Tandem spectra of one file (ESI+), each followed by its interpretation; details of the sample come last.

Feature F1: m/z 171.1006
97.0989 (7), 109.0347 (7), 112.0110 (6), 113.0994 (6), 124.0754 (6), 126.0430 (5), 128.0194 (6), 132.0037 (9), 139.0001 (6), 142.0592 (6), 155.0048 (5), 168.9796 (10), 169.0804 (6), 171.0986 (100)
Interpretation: Tentative composition C9H15O3+. Possibly formed in the source. It comes off at 88 s.

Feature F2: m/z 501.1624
101.0347 (2), 109.0265 (2), 137.0592 (2, C8H9O2+), 149.1334 (2, C11H17+), 182.0739 (2), 192.0359 (2), 223.0565 (2), 282.1316 (3), 304.0994 (2), 350.1409 (2), 383.2704 (2), 442.0656 (2), 498.1470 (6), 501.1578 (100, C20H30NaO13+ (precursor))
Interpretation: Tentative composition C20H30NaO13+. This ion alone may not settle the call. It comes off at 135 s.

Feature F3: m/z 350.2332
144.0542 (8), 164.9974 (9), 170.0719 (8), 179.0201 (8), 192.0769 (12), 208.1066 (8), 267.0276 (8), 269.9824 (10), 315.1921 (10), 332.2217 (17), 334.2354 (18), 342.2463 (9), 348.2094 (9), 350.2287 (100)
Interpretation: Tentative composition C20H32NO4+. It comes off at 285 s.

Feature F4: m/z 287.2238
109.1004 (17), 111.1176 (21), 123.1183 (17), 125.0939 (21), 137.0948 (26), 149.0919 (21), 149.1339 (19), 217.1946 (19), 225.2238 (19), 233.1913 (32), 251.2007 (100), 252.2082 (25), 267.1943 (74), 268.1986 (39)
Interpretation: Tentative composition C16H31O4+. It comes off at 292 s.

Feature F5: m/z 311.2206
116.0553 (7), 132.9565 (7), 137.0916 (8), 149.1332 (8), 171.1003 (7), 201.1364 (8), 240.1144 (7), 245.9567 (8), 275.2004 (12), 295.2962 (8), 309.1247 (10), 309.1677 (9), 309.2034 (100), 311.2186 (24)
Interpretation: Composition C18H31O4+; not identified further. A better scan would help confirm this. It comes off at 293 s.

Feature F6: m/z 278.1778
107.0708 (7, C4H11O3+ loss of C12H13N), 107.0940 (7), 119.9120 (7), 130.0622 (7), 134.0957 (9, C9H12N+ loss of C7H12O3), 143.0656 (8), 158.1025 (7), 163.0935 (11), 172.1125 (9, C12H14N+ loss of C4H10O3), 242.1473 (11), 260.1652 (78, C16H22NO2+ loss of H2O), 261.1703 (10), 270.1392 (7), 278.1744 (100, C16H24NO3+ (precursor))
Interpretation: Tentative composition C16H24NO3+. It comes off at 301 s.

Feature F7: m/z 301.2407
95.0854 (9, C7H11+), 107.0856 (11, C8H11+ loss of C9H22O4), 109.1001 (27, C8H13+ loss of C9H20O4), 121.1020 (25, C9H13+ loss of C8H20O4), 123.1166 (26, C9H15+ loss of C8H18O4), 135.1164 (36, C10H15+ loss of C7H18O4), 149.1335 (10, C11H17+ loss of C6H16O4), 177.0908 (13), 191.1794 (100, C14H23+ loss of C3H10O4), 192.1822 (14), 209.1901 (72, C14H25O+ loss of C3H8O3), 210.1919 (20), 283.2282 (37, C17H31O3+ loss of H2O), 284.2263 (9)
Interpretation: Ion C17H33O4+, likely [M+H]+ of C17H32O4; structure open. Likely class: Glycerolipids. It comes off at 363 s.

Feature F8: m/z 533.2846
365.2653 (9), 369.1947 (12, C25H25N2O+ loss of C10H12O2), 381.7843 (9), 405.1373 (12), 419.1500 (19), 420.1439 (10), 433.1554 (76, C28H21N2O3+ loss of C7H16), 434.1573 (22), 435.1611 (9), 447.1709 (10, C29H23N2O3+ loss of C6H14), 477.2170 (10, C31H29N2O3+ loss of C4H8), 530.3558 (14), 531.3799 (23), 533.2799 (100, C35H37N2O3+ (precursor))
Interpretation: Tentative composition C35H37N2O3+. Likely class: Benzopyrans. It comes off at 420 s.
Chance of each structure for C35H36N2O3 [M+H]+: 2-Anilino-3-methyl-6-(dibutylamino)fluoran, CCCCN(CCCC)c1ccc2c(c1)Oc1cc(C)c(Nc3ccccc3)cc1C21OC(=O)c2ccccc21 0.30; other 0.70

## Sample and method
Source: Homo sapiens
MS platform: maXis
Study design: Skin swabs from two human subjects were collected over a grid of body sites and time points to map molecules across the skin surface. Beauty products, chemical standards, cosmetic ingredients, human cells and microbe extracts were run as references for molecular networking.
Sample metadata: material: skin swab
Title: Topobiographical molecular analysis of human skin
